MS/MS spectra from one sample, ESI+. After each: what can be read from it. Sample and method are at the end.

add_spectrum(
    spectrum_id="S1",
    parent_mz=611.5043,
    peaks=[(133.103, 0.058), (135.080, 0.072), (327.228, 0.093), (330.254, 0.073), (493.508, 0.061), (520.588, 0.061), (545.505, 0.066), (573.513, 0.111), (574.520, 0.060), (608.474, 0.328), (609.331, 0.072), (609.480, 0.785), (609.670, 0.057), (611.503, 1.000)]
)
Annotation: Tentative composition C40H67O4+. A better scan would help confirm this. Observed at 13.5 min.

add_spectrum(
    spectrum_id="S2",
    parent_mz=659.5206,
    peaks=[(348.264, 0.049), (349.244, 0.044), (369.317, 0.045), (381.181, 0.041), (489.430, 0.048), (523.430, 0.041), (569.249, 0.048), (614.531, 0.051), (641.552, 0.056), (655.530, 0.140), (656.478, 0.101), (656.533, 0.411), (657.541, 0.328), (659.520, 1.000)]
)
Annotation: Not annotated. Observed at 13.6 min.

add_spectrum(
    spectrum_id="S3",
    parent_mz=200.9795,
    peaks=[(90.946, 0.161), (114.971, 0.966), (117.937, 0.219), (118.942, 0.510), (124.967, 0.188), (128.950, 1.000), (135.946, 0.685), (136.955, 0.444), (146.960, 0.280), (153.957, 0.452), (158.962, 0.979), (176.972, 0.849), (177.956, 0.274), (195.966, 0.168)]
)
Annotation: Likely inorganic or metal-containing ion. Observed at 15.0 min.

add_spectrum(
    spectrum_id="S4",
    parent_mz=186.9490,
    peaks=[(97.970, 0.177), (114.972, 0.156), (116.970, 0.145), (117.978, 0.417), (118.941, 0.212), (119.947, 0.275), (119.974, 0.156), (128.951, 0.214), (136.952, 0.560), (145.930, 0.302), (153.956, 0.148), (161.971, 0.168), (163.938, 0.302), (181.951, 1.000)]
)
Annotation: Likely inorganic or metal-containing ion. Observed at 15.0 min.

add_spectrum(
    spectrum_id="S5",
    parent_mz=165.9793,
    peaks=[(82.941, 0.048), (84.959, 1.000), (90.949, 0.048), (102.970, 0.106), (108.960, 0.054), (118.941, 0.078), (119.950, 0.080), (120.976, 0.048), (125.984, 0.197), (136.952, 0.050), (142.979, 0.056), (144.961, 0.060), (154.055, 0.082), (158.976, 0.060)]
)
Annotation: Likely inorganic or metal-containing ion. Observed at 15.0 min.

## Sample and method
Source: Mus musculus
Instrument: maXis
Preparation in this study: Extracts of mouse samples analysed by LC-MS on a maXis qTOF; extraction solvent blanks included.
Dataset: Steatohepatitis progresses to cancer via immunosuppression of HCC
